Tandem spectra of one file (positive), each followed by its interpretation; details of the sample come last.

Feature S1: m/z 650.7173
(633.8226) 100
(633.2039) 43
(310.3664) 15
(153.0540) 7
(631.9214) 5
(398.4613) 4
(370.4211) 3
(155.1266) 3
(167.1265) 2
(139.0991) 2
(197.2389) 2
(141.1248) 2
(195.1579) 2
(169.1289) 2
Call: Reads as inorganic or metal-containing ion. A better scan would help confirm this. RT = 4211 s

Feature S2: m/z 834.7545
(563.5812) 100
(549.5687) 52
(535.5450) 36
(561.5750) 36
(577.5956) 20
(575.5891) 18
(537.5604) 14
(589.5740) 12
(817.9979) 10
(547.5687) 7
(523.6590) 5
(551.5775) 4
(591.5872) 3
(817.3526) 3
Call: Tentative composition C52H100NO6+. RT = 4218 s

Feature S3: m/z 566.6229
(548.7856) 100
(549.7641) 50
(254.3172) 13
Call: Composition C38H80NO+; not identified further. A better scan would help confirm this. RT = 4228 s

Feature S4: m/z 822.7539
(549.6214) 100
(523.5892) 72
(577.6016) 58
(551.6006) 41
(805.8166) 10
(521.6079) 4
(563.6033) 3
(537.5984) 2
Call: Composition C51H100NO6+; not identified further. A better scan would help confirm this. RT = 4229 s

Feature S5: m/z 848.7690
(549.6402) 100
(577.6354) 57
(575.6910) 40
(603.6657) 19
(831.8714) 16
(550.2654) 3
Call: Tentative composition C53H102NO6+. RT = 4232 s

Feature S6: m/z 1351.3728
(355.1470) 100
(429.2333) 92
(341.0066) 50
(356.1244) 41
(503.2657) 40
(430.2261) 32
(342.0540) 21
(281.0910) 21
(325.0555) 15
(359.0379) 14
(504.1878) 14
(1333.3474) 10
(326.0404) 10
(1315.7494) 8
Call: Reads as siloxane background ion. A better scan would help confirm this. RT = 4233 s

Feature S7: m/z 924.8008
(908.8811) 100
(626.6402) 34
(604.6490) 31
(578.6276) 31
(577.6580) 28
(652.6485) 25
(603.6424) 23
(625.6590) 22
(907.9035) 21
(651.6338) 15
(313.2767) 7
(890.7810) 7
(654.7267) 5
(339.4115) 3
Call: Tentative composition C59H106NO6+. RT = 4236 s

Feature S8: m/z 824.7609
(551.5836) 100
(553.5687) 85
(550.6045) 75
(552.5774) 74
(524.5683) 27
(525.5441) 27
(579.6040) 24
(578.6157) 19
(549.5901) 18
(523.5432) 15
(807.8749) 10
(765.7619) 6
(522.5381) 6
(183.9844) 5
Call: Tentative composition C51H100NO6+. The selected precursor is its M+2 isotope peak. RT = 4240 s

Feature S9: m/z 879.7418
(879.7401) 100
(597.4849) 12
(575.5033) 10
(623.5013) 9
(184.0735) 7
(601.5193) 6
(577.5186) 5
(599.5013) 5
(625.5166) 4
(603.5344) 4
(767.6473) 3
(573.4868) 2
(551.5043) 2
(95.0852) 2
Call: Low-mass fragments fit 95.0852 C7H11+. RT = 4250 s

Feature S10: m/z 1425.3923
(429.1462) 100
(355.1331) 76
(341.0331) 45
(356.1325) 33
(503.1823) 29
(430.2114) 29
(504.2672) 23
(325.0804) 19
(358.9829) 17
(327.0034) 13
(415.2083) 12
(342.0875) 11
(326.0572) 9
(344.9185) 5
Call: Reads as siloxane background ion. A better scan would help confirm this. RT = 4253 s

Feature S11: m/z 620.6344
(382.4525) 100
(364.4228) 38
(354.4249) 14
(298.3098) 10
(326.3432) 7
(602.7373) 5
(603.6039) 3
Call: Composition C41H82NO2+; not identified further. A better scan would help confirm this. RT = 4258 s

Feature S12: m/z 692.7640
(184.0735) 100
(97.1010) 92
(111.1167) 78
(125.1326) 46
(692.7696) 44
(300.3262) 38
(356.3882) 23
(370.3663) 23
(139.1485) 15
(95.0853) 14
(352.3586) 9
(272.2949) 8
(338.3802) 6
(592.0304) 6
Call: Low-mass fragments fit 139.1485 C10H19+, 125.1326 C9H17+, 111.1167 C8H15+, 97.1010 C7H13+, 95.0853 C7H11+. RT = 4269 s

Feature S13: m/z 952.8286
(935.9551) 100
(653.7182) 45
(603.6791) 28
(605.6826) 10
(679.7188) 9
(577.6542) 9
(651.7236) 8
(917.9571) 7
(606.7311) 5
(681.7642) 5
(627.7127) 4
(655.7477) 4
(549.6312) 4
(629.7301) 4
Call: Tentative composition C61H110NO6+. A better scan would help confirm this. Some main peaks are unassigned, so the spectrum may be mixed. RT = 4272 s

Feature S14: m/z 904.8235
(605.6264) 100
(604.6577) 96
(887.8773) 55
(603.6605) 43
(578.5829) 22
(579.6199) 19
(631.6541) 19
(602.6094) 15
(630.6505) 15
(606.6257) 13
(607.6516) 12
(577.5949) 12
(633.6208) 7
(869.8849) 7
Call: Composition C57H108NO6+; not identified further. The selected precursor is its M+2 isotope peak. RT = 4291 s

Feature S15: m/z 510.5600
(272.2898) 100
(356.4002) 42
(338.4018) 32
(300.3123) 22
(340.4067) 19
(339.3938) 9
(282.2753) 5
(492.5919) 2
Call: Composition C34H72NO+; not identified further. A better scan would help confirm this. Some main peaks are unassigned, so the spectrum may be mixed. RT = 4292 s

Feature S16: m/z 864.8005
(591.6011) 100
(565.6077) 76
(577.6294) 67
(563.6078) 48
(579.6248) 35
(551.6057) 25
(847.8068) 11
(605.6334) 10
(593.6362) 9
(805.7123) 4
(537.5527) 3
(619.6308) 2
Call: Tentative composition C54H106NO6+. A better scan would help confirm this. RT = 4300 s

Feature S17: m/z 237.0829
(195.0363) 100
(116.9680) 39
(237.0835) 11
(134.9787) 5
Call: Reads as calcium adduct ion (CaC8H21O3S+). RT = 4303 s

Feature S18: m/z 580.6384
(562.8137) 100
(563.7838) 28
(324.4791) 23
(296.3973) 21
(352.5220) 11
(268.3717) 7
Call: Reads as inorganic or metal-containing ion. A better scan would help confirm this. RT = 4306 s

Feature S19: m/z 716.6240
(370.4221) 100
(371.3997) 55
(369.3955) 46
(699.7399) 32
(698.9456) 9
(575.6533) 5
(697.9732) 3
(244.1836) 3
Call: Tentative composition C49H80NO2+. The selected precursor is its M+2 isotope peak. RT = 4308 s

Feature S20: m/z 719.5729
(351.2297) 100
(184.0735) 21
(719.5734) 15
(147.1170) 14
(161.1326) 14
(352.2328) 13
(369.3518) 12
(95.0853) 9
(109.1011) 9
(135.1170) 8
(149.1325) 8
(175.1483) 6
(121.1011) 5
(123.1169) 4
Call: Likely the lipid CE 22:6 (C49H76O2, [M+Na]+). RT = 4308 s.
Peaks:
m/z 95.0853 C7H11+
m/z 109.1011 C8H13+
m/z 121.1011 C9H13+
m/z 123.1169 C9H15+
m/z 135.1170 C10H15+
m/z 147.1170 C11H15+
m/z 149.1325 C11H17+
m/z 161.1326 C12H17+
m/z 175.1483 C13H19+
m/z 351.2297 C22H32NaO2+
m/z 369.3518 C27H45+
m/z 719.5734 C49H76NaO2+ precursor

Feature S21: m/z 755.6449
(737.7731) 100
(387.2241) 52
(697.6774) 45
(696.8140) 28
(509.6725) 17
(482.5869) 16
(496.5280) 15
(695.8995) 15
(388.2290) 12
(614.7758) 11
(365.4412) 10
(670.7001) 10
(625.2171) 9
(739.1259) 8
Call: Tentative composition C44H88N2O5P+. A better scan would help confirm this. RT = 4316 s

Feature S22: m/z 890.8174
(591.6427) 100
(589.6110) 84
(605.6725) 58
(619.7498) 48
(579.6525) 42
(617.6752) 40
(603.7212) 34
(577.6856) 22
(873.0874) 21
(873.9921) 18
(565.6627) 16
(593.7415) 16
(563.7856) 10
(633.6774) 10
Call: Tentative composition C56H108NO6+. RT = 4318 s

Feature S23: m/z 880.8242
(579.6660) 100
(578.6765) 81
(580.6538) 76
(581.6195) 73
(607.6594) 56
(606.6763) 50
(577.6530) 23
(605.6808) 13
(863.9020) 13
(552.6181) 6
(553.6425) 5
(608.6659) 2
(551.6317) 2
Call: Tentative composition C55H108NO6+. The selected precursor is its M+2 isotope peak. RT = 4321 s

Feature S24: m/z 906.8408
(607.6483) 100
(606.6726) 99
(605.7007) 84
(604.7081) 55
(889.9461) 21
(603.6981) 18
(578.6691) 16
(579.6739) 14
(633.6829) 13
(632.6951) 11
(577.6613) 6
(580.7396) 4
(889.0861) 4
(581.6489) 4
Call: Tentative composition C57H110NO6+. The selected precursor is its M+2 isotope peak. RT = 4325 s

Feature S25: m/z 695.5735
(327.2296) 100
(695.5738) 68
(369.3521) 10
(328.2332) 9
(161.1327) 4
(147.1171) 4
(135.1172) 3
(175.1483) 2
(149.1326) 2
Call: Likely the lipid CE 20:4 (C47H76O2, [M+Na]+). RT = 4329 s.
Peaks:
m/z 327.2296 C20H32NaO2+
m/z 369.3521 C27H45+
m/z 695.5738 C47H76NaO2+ precursor

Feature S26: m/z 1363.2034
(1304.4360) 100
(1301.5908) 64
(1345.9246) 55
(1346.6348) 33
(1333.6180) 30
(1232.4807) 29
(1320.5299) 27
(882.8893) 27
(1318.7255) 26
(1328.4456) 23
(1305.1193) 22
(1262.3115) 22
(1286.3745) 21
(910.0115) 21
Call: Composition C94H156NO4+; not identified further. Another ion of the same compound would help confirm this. Some main peaks are unassigned, so the spectrum may be mixed. RT = 4333 s

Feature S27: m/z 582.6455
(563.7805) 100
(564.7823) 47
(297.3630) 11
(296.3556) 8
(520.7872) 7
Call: Reads as inorganic or metal-containing ion. RT = 4342 s

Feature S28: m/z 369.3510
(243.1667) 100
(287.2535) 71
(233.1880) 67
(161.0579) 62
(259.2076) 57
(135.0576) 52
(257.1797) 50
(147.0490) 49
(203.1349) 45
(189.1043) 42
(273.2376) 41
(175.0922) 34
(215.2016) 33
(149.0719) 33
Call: Composition C27H45+; not identified further. A better scan would help confirm this. Some main peaks are unassigned, so the spectrum may be mixed. RT = 4344 s

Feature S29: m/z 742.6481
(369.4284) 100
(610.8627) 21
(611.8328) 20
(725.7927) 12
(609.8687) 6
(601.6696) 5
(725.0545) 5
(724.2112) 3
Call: Tentative composition C51H84NO2+. A better scan would help confirm this. Some main peaks are unassigned, so the spectrum may be mixed. RT = 4348 s

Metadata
Organism or sample type: Homo sapiens
Mass spectrometer: LTQ Orbitrap Velos
Study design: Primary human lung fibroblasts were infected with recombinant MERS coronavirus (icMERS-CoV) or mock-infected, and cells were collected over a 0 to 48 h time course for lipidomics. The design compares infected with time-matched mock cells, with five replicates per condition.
Time: 36 h
Material: primary lung fibroblasts
Treatment: icMERS-CoV infection
Method: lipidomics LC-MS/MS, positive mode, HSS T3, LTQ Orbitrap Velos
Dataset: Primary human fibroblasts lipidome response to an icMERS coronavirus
